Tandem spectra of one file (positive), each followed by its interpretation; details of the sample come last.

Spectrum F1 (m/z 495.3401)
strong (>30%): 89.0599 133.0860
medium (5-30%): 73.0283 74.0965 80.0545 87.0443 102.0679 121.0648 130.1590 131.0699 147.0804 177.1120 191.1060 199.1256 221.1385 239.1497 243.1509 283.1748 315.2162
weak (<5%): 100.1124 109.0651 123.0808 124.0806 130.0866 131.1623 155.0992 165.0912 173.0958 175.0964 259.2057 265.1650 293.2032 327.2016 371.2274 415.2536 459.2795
Low-mass fragments fit 89.0599 C4H9O2+, 87.0443 C4H7O2+, 74.0965 C4H12N+. Observed at 438 s.

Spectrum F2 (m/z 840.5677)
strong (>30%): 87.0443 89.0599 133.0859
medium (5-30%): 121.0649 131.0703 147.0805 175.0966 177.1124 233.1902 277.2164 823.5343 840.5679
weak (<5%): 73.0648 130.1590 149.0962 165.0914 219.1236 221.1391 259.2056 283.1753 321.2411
Ion C42H82NO15+, likely [M+NH4]+ of C42H78O15; structure open. Observed at 441 s.
Chance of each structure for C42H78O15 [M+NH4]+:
  0.30 Triton X-100.14, CC(C)(C)CC(C)(C)c1ccc(OCCOCCOCCOCCOCCOCCOCCOCCOCCOCCOCCOCCOCCOCCO)cc1
  0.15 CCCCCCCCc1ccc(OCCOCCOCCOCCOCCOCCOCCOCCOCCOCCOCCOCCOCCOCCO)cc1
  0.55 other

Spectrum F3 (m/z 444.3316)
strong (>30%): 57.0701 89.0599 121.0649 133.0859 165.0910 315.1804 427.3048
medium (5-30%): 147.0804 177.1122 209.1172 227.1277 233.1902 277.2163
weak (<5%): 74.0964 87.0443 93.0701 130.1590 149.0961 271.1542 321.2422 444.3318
Precursor loses NH3 to 427.3048. [M+NH4]+ of C24H42O6, probably CC(C)(C)CC(C)(C)c1ccc(OCCOCCOCCOCCOCCO)cc1. Observed at 453 s.
Chance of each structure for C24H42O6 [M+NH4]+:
  0.77 CC(C)(C)CC(C)(C)c1ccc(OCCOCCOCCOCCOCCO)cc1
  0.23 other

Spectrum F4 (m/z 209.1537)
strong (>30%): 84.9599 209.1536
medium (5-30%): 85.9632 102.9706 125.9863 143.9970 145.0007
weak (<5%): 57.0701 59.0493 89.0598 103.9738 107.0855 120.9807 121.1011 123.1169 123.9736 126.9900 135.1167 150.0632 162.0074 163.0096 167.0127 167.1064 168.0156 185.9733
Tentative composition C13H21O2+. This spectrum alone may not be enough to confirm it. Observed at 438 s.

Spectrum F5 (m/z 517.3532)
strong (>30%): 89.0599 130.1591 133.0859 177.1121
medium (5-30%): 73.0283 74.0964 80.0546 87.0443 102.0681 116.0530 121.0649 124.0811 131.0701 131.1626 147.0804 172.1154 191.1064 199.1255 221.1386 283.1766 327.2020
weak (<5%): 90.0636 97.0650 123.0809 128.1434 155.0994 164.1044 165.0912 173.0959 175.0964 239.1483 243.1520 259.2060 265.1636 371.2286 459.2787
Ion C31H49O6+, likely [M+H]+ of C31H48O6; structure open. This scan alone may not settle the call. Observed at 438 s.

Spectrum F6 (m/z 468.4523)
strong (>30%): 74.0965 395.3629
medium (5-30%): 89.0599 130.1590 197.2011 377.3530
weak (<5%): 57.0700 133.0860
Low-mass fragments fit 130.1590 C8H20N+, 89.0599 C4H9O2+, 74.0965 C4H12N+. Tentative formulas, best first: C28H58N3O2+ (83% of fragment height). The first would be C28H57N3O2 as [M+H]+. Observed at 439 s.

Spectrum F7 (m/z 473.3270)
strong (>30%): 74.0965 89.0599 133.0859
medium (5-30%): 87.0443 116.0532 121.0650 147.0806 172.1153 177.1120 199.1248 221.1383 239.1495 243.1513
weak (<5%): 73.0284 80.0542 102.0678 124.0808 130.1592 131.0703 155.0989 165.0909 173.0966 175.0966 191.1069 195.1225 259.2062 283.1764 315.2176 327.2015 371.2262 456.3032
Ion C29H45O5+, likely [M+H]+ of C29H44O5; structure open. Observed at 439 s.

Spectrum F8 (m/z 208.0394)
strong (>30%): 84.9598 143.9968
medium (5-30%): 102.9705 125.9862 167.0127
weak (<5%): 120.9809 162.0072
Reads as calcium adduct ion (CaC7H10N3O2+). Observed at 457 s.

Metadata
Organism listed for the study: Cyanobacteria
Instrument: Q Exactive
Preparation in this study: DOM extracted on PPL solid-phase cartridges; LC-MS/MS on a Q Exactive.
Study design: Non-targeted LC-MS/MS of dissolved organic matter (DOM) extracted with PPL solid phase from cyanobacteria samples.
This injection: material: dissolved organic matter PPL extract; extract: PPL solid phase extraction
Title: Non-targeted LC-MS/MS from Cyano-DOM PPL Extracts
